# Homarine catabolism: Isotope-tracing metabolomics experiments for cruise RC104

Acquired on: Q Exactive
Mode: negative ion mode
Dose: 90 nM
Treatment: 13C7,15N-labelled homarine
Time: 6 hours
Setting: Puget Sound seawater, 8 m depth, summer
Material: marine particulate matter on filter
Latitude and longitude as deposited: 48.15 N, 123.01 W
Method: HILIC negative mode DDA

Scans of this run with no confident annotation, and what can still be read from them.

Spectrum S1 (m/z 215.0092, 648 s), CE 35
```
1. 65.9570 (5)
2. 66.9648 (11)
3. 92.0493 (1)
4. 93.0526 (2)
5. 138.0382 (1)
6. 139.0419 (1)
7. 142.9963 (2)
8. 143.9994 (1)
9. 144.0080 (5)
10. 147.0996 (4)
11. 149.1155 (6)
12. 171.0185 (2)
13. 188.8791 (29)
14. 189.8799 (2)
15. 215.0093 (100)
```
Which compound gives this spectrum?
Ion formula probably C10H3N2O4-. This spectrum alone may not be enough to confirm it. The spectrum may be mixed.

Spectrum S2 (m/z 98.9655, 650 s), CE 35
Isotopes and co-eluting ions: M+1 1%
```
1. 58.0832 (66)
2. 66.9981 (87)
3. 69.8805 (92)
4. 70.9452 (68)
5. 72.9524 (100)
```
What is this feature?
Likely inorganic or metal-containing ion.

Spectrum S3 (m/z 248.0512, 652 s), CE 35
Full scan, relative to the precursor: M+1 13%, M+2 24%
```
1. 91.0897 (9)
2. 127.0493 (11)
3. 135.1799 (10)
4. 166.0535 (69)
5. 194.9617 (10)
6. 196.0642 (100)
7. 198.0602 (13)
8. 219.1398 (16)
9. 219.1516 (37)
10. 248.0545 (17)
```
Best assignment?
Likely inorganic or metal-containing ion. This scan alone may not settle the call.

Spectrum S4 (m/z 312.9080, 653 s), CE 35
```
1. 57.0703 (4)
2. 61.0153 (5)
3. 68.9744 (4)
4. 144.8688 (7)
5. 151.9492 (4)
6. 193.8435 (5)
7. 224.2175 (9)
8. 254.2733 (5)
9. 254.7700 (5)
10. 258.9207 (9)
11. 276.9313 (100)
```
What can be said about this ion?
Likely inorganic or metal-containing ion. This scan alone may not settle the call.

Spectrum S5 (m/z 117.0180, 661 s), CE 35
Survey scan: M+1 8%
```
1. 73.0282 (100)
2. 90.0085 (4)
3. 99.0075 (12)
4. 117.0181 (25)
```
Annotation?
Losses from the precursor: H2O to 99.0075, CO2 to 73.0282. Formula: undetermined. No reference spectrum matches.

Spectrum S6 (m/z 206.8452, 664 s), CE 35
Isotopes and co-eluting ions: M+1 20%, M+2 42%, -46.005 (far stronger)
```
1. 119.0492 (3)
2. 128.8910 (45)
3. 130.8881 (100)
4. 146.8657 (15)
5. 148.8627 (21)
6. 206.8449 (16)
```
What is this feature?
Likely inorganic or metal-containing ion.

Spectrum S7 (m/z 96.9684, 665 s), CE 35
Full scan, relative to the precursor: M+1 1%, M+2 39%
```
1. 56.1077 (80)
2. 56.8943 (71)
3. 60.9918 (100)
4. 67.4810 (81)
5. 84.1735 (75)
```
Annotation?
Likely inorganic or metal-containing ion. This scan alone may not settle the call.

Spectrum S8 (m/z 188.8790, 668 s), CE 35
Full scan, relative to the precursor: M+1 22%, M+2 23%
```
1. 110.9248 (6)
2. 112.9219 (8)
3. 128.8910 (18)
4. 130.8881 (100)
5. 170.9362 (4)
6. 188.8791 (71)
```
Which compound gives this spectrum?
Likely inorganic or metal-containing ion.

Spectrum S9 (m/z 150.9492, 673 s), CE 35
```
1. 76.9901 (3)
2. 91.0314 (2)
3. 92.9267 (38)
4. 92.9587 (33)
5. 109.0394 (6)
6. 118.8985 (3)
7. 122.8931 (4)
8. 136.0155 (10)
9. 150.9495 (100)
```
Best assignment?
Likely inorganic or metal-containing ion. The spectrum may be mixed.

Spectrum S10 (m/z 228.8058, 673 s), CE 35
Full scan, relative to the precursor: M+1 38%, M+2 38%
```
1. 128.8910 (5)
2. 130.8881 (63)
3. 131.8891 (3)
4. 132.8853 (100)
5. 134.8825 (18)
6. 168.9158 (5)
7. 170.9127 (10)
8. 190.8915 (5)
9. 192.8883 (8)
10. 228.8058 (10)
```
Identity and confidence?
Likely inorganic or metal-containing ion.

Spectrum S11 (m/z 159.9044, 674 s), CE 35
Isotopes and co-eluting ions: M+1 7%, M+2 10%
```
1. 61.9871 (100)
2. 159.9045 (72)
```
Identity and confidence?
Likely inorganic or metal-containing ion. This scan alone may not settle the call.

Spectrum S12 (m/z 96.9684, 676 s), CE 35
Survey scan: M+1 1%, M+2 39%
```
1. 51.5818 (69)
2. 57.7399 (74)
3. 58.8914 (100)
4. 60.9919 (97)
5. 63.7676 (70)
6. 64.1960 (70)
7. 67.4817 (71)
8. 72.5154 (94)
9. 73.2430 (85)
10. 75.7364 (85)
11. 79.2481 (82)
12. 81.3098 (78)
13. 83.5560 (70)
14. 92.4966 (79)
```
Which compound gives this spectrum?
Likely inorganic or metal-containing ion. This scan alone may not settle the call.

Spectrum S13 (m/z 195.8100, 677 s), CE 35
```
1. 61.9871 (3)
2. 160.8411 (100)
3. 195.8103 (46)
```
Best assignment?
Likely inorganic or metal-containing ion. This scan alone may not settle the call.

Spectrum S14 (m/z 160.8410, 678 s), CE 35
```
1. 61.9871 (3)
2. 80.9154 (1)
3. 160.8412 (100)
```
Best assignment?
Likely inorganic or metal-containing ion.

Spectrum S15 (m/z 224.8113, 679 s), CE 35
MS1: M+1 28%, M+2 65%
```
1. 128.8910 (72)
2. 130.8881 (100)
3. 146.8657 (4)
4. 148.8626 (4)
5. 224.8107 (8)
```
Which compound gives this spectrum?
Likely inorganic or metal-containing ion.

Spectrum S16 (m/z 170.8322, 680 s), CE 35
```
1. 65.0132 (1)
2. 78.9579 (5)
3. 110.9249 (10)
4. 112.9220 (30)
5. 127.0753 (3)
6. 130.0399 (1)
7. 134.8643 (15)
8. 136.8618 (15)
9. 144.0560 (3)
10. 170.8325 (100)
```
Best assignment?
Likely inorganic or metal-containing ion.

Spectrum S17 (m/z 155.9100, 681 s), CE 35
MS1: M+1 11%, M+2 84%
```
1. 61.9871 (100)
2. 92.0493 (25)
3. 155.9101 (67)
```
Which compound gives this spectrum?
Likely inorganic or metal-containing ion.

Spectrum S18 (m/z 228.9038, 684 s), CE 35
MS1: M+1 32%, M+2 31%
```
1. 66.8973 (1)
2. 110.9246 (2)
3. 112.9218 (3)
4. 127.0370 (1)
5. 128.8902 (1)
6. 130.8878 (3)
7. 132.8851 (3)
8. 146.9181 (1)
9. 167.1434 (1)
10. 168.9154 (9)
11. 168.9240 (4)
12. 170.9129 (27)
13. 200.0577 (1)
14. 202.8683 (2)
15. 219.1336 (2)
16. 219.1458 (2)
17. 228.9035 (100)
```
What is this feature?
Likely inorganic or metal-containing ion.

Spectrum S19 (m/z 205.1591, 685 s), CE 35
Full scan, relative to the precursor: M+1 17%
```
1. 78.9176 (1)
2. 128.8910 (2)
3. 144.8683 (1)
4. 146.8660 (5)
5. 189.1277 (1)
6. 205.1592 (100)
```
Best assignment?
Ion formula probably C14H21O-. This scan alone may not settle the call.

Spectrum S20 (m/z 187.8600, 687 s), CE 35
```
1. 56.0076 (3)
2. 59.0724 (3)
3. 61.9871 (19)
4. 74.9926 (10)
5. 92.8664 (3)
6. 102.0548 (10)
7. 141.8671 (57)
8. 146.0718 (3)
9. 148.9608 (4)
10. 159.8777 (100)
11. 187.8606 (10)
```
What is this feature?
Likely inorganic or metal-containing ion.

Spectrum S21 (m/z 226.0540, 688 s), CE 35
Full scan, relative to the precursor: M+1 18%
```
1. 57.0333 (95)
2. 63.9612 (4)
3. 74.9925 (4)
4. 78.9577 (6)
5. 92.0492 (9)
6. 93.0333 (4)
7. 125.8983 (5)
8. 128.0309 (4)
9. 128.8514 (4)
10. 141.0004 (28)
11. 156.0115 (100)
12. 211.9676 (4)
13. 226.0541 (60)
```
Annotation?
The ion is C10H12NO3S-.

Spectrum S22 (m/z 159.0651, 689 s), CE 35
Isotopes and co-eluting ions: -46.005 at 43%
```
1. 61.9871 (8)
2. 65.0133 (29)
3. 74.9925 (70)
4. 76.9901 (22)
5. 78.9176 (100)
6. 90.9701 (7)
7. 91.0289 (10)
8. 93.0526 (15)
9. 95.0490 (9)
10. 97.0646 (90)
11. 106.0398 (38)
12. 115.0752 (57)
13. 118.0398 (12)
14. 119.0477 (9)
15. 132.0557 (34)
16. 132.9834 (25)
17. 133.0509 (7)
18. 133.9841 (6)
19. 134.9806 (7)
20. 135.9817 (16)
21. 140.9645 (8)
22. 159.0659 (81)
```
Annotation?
Losses from the precursor: HCN to 132.0557, CO2 to 115.0752. Low-mass fragments fit 133.0509 C5H9O4-. Formula: undetermined. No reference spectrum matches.
